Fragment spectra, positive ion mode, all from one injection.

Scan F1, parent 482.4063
57.034 : 0.038
59.050 : 0.066 = C3H7O+
67.055 : 0.037
69.071 : 0.050 = C5H9+
81.086 : 0.040
85.029 : 0.050 = C4H5O2+
89.060 : 1.000
95.086 : 0.111 = C7H11+
97.066 : 0.236 = C6H9O+
97.071 : 0.048
99.045 : 0.081 = C5H7O2+
101.060 : 0.119 = C5H9O2+
109.102 : 0.041 = C8H13+
113.060 : 0.071 = C6H9O2+
115.076 : 0.049 = C6H11O2+
131.070 : 0.061 = C6H11O3+
133.086 : 0.570
177.112 : 0.167
185.187 : 0.043
283.176 : 0.520 = C12H27O7+
Assignment: Ion C25H56NO7+, likely [M+NH4]+ of C25H52O7; structure open. Class: Organooxygen compounds. Elutes at 7.3 min.
Possible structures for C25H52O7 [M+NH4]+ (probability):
0.28 CCCCCCCCCCCCCOCCOCCOCCOCCOCCOCCO
0.06 CCCCCCCCCCCC(C)OCCOCCOCCOCCOCCOCCO (in silico)
0.66 other

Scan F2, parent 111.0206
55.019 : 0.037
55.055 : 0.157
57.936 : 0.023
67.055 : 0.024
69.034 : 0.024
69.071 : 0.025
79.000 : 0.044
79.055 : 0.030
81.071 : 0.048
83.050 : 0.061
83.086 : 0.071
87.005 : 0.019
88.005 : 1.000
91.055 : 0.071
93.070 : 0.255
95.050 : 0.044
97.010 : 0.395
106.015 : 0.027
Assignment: No formula scored well. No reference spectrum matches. Elutes at 7.4 min.

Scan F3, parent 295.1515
57.071 : 0.107 = C4H9+
67.055 : 0.107 = C5H7+
69.071 : 0.257 = C5H9+
81.071 : 0.223 = C6H9+
83.086 : 0.219 = C6H11+
93.071 : 0.140 = C7H9+
95.086 : 0.337 = C7H11+
97.066 : 0.241 = C6H9O+
97.102 : 0.136 = C7H13+
99.045 : 0.203 = C5H7O2+
107.086 : 0.185 = C8H11+
109.065 : 0.187 = C7H9O+
109.102 : 0.450 = C8H13+
111.045 : 0.098 = C6H7O2+
111.081 : 0.115 = C7H11O+
119.086 : 0.153 = C9H11+
121.102 : 0.264 = C9H13+
123.042 : 0.443 = C5H8NaO2+
123.081 : 0.511 = C8H11O+
123.117 : 0.200 = C9H15+
125.061 : 0.103 = C7H9O2+
133.102 : 0.117 = C10H13+
135.082 : 0.130 = C9H11O+
135.117 : 0.196 = C10H15+
137.097 : 0.325 = C9H13O+
147.118 : 0.096 = C11H15+
149.133 : 0.272 = C11H17+
159.118 : 0.145 = C12H15+
177.129 : 0.097 = C12H17O+
178.101 : 0.088
181.084 : 0.254 = C8H14NaO3+
207.101 : 0.210 = C10H16NaO3+ loss of C4H8O2
237.111 : 0.177 = C11H18NaO4+ loss of C3H6O
249.109 : 0.105
259.205 : 0.101
295.153 : 1.000 = precursor
Assignment: Tentative composition C14H24NaO5+. This ion alone may not settle the call. Elutes at 7.5 min.

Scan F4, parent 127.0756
52.924 : 0.023
53.039 : 0.037
55.055 : 0.040
57.034 : 0.138 = C3H5O+ loss of C4H6O
57.936 : 0.138
59.061 : 0.027
67.055 : 0.097 = C5H7+ loss of C2H4O2
69.034 : 0.065 = C4H5O+ loss of C3H6O
69.071 : 0.081 = C5H9+ loss of C2H2O2
71.050 : 0.120 = C4H7O+ loss of C3H4O
79.055 : 0.184 = C6H7+ loss of CH4O2
81.071 : 1.000 = C6H9+ loss of CH2O2
83.050 : 0.101 = C5H7O+ loss of C2H4O
85.065 : 0.112 = C5H9O+ loss of C2H2O
97.065 : 0.027
98.962 : 0.038
99.081 : 0.082 = C6H11O+ loss of CO
109.065 : 0.665 = C7H9O+ loss of H2O
109.102 : 0.096
112.052 : 0.026
114.896 : 0.029
116.972 : 0.190
118.968 : 0.036
127.076 : 0.697 = precursor
Assignment: Ion C7H11O2+, likely [M+H]+ of C7H10O2; structure open. Elutes at 7.9 min.

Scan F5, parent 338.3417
55.055 : 0.226 = C4H7+
57.071 : 0.473 = C4H9+
67.055 : 0.127 = C5H7+
69.071 : 0.683 = C5H9+
71.086 : 0.345 = C5H11+
79.055 : 0.085 = C6H7+
81.071 : 0.360 = C6H9+
83.086 : 0.643 = C6H11+
85.102 : 0.139 = C6H13+
86.061 : 0.102 = C4H8NO+
91.887 : 0.062
93.071 : 0.178 = C7H9+
95.086 : 0.441 = C7H11+
97.066 : 0.223 = C6H9O+
97.102 : 0.612 = C7H13+
100.077 : 0.187 = C5H10NO+
107.086 : 0.176 = C8H11+
109.102 : 0.285 = C8H13+
111.081 : 0.232 = C7H11O+
111.117 : 0.301 = C8H15+
114.092 : 0.229 = C6H12NO+
121.102 : 0.264 = C9H13+
123.117 : 0.121 = C9H15+
124.847 : 0.062
125.097 : 0.140 = C8H13O+
125.133 : 0.057 = C9H17+
128.108 : 0.146 = C7H14NO+
135.117 : 0.282 = C10H15+
139.112 : 0.130 = C9H15O+
149.132 : 0.246 = C11H17+
153.128 : 0.111 = C10H17O+
163.149 : 0.122 = C12H19+
212.202 : 0.062 = C13H26NO+
303.305 : 0.285 = C22H39+ loss of H2O + NH3
321.315 : 0.420
338.342 : 1.000 = precursor
Assignment: Likely the lipid FA 22:1 amide (C22H43NO, [M+H]+). Elutes at 8.2 min.

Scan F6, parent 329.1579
80.024 : 0.075
95.047 : 0.072 = C4H8NaO+
97.065 : 0.068 = C6H9O+
99.045 : 0.082 = C5H7O2+
111.082 : 0.051 = C7H11O+
113.060 : 0.054 = C6H9O2+
121.102 : 0.051 = C9H13+
123.042 : 0.324 = C5H8NaO2+
123.081 : 0.105 = C8H11O+
125.021 : 0.051 = C4H6NaO3+
137.058 : 0.288 = C6H10NaO2+
153.160 : 0.051
165.053 : 0.059 = C7H10NaO3+
181.084 : 0.182 = C8H14NaO3+
183.063 : 0.262 = C7H12NaO4+
197.079 : 0.195 = C8H14NaO4+
227.955 : 0.053
244.752 : 0.054
255.120 : 0.378 = C11H20NaO5+ loss of C3H6O2
329.157 : 1.000 = precursor
Assignment: Ion C14H26NaO7+, likely [M+Na]+ of C14H26O7; structure open. Elutes at 8.3 min.

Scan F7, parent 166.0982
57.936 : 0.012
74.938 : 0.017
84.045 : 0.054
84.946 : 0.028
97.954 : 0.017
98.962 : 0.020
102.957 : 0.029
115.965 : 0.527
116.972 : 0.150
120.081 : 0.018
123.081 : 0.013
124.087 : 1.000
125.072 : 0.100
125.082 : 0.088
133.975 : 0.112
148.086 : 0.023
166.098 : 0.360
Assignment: Precursor loses C2H2O to 124.087. Low-mass fragments fit 124.087 C6H10N3+, 84.045 C4H6NO+. No formula scored well. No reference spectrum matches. Elutes at 8.7 min.

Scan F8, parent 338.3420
55.055 : 0.133 = C4H7+
57.007 : 0.056
57.071 : 0.345 = C4H9+
60.045 : 0.175 = C2H6NO+
69.071 : 0.484 = C5H9+
71.086 : 0.242 = C5H11+
72.082 : 0.067 = C4H10N+
81.070 : 0.246 = C6H9+
83.086 : 0.526 = C6H11+
85.102 : 0.141 = C6H13+
86.061 : 0.100 = C4H8NO+
91.886 : 0.090
93.071 : 0.116 = C7H9+
95.086 : 0.342 = C7H11+
97.065 : 0.158 = C6H9O+
97.102 : 0.431 = C7H13+
100.076 : 0.135 = C5H10NO+
107.086 : 0.124 = C8H11+
109.102 : 0.203 = C8H13+
111.081 : 0.130 = C7H11O+
111.117 : 0.236 = C8H15+
114.092 : 0.133 = C6H12NO+
116.950 : 0.067
121.102 : 0.271 = C9H13+
123.117 : 0.142 = C9H15+
125.096 : 0.081 = C8H13O+
135.117 : 0.270 = C10H15+
149.133 : 0.171 = C11H17+
163.149 : 0.121 = C12H19+
177.163 : 0.070
303.305 : 0.289 = C22H39+ loss of H2O + NH3
321.316 : 0.344 = C22H41O+ loss of NH3
338.342 : 1.000 = precursor
Assignment: Likely the lipid FA 22:1 amide (C22H43NO, [M+H]+). Elutes at 9.0 min.

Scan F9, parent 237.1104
56.087 : 0.047
67.055 : 0.055 = C5H7+
69.071 : 0.071 = C5H9+
95.086 : 0.133 = C7H11+
107.086 : 0.081 = C8H11+
109.101 : 0.085 = C8H13+
111.045 : 0.107 = C6H7O2+
111.081 : 0.070 = C7H11O+
115.076 : 0.065 = C6H11O2+
119.086 : 0.055 = C9H11+
121.102 : 0.154 = C9H13+
123.042 : 0.262 = C5H8NaO2+
123.081 : 0.160 = C8H11O+
125.096 : 0.081 = C8H13O+
133.101 : 0.070 = C10H13+
137.097 : 0.216 = C9H13O+
149.096 : 0.085 = C10H13O+ loss of CH5NaO3
149.134 : 0.073
151.111 : 0.072 = C8H16NaO+ loss of C3H2O3
159.117 : 0.100
177.091 : 0.085 = C11H13O2+ loss of H5NaO2
177.128 : 0.095
179.069 : 0.240 = C8H12NaO3+ loss of C3H6O
179.106 : 0.280 = C11H15O2+ loss of H3NaO2
191.107 : 0.140
219.177 : 0.058
237.110 : 1.000 = precursor
Assignment: Ion C11H18NaO4+, likely [M+Na]+ of C11H18O4; structure open. Elutes at 11.8 min.

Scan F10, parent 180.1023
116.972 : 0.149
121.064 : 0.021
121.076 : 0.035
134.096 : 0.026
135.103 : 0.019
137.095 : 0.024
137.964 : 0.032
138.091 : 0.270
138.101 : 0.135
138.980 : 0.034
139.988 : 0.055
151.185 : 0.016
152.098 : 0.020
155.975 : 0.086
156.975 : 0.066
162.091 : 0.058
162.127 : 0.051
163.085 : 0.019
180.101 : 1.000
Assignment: Tentative composition C10H14NO2+. This spectrum alone may not be enough to confirm it. Elutes at 11.8 min.

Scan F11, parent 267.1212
91.888 : 0.045
109.065 : 0.081 = C7H9O+
113.061 : 0.033 = C6H9O2+
121.101 : 0.068 = C9H13+
123.042 : 0.117 = C5H8NaO2+
123.081 : 0.153 = C8H11O+
123.117 : 0.036 = C9H15+
149.097 : 0.040 = C10H13O+
163.111 : 0.065
169.086 : 0.095 = C9H13O3+ loss of C3H7NaO2
179.069 : 0.065 = C8H12NaO3+ loss of C4H8O2
179.105 : 0.097 = C9H16NaO2+ loss of C3H4O3
189.128 : 0.053
193.084 : 0.088 = C9H14NaO3+ loss of C3H6O2
203.104 : 0.035 = C11H16NaO2+ loss of CH2O2 + H2O
209.078 : 0.284 = C9H14NaO4+ loss of C3H6O
209.117 : 0.042 = C12H17O3+ loss of H3NaO2
262.908 : 0.036
267.120 : 1.000 = precursor
Assignment: Ion C12H20NaO5+, likely [M+Na]+ of C12H20O5; structure open. Elutes at 11.8 min.

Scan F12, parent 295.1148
63.997 : 0.022
67.055 : 0.019 = C5H7+
93.071 : 0.035 = C7H9+
95.086 : 0.030 = C7H11+
97.066 : 0.024 = C6H9O+
99.044 : 0.044 = C5H7O2+
109.065 : 0.022 = C7H9O+
109.101 : 0.024 = C8H13+
111.080 : 0.027 = C7H11O+
113.060 : 0.038 = C6H9O2+
119.086 : 0.034 = C9H11+
121.101 : 0.032 = C9H13+
123.042 : 0.297 = C5H8NaO2+
123.081 : 0.049 = C8H11O+
125.021 : 0.030 = C4H6NaO3+
137.058 : 0.041 = C6H10NaO2+
137.096 : 0.029 = C9H13O+
149.133 : 0.042 = C11H17+
163.073 : 0.028 = C8H12NaO2+
165.053 : 0.029 = C7H10NaO3+
177.090 : 0.039 = C9H14NaO2+
179.105 : 0.044 = C9H16NaO2+
181.083 : 0.123 = C8H14NaO3+
195.101 : 0.027 = C9H16NaO3+
203.108 : 0.022
207.100 : 0.103 = C10H16NaO3+ loss of C3H4O3
213.114 : 0.025
221.115 : 0.055 = C11H18NaO3+ loss of C2H2O3
223.093 : 0.023
230.138 : 0.021
235.132 : 0.021
237.110 : 0.129 = C11H18NaO4+ loss of C2H2O2
249.111 : 0.024 = C12H18NaO4+ loss of CH2O2
295.116 : 1.000 = precursor
Assignment: Tentative composition C13H20NaO6+. Elutes at 11.8 min.

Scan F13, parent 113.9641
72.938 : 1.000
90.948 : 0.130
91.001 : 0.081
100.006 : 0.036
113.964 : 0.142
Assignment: Likely inorganic or metal-containing ion. Elutes at 11.9 min.

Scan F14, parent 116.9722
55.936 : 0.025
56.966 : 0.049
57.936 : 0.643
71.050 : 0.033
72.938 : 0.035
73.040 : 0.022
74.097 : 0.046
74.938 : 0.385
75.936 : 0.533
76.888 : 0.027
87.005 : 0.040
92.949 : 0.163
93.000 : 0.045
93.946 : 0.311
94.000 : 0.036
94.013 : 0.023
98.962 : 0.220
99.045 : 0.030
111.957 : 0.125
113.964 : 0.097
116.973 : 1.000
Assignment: Likely inorganic or metal-containing ion. Elutes at 11.9 min.

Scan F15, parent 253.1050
56.966 : 0.077
67.055 : 0.061 = C5H7+
84.960 : 0.093
95.086 : 0.133 = C7H11+
97.065 : 0.098 = C6H9O+
109.065 : 0.074 = C7H9O+
111.081 : 0.142 = C7H11O+
113.060 : 0.102 = C6H9O2+
120.867 : 0.070
120.876 : 0.068
123.042 : 1.000 = C5H8NaO2+
123.081 : 0.281 = C8H11O+
135.080 : 0.069 = C9H11O+
137.058 : 0.323 = C6H10NaO2+
137.096 : 0.123 = C9H13O+
157.017 : 0.190
171.033 : 0.115
172.990 : 0.256
175.028 : 0.264
179.068 : 0.177 = C8H12NaO3+ loss of C3H6O2
181.084 : 0.140 = C8H14NaO3+ loss of C3H4O2
189.007 : 0.093
195.100 : 0.714 = C9H16NaO3+ loss of C2H2O2
207.018 : 0.104
211.064 : 0.082
253.105 : 0.566 = precursor
Assignment: Ion C11H18NaO5+, likely [M+Na]+ of C11H18O5; structure open. This scan alone may not settle the call. Elutes at 11.9 min.

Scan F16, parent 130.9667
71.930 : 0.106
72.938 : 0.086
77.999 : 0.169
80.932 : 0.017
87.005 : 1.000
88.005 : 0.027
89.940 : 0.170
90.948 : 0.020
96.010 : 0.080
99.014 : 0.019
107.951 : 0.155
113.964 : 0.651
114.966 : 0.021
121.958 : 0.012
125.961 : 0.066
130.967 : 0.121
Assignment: Probably not a sample metabolite as such: iron adduct ion, FeC2H5NO2+. This scan alone may not settle the call. Elutes at 12.0 min.

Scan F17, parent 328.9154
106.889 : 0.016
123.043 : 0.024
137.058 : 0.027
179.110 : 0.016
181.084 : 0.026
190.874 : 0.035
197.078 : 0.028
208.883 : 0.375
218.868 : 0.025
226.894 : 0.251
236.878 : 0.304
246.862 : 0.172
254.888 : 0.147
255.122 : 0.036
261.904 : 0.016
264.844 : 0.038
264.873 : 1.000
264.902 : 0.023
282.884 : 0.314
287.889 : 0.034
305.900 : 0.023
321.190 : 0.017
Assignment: Likely inorganic or metal-containing ion. Elutes at 12.0 min.

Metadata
Organism or sample type: Homo sapiens
Acquired on: Q Exactive
Preparation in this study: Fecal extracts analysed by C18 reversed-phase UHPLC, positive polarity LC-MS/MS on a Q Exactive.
Method: C18 RP-UHPLC, positive LC-MS/MS, Q Exactive
Time: day 01
Material: feces
Project: SEED - Hyperbaric Follow-Up Nov 2020
Repository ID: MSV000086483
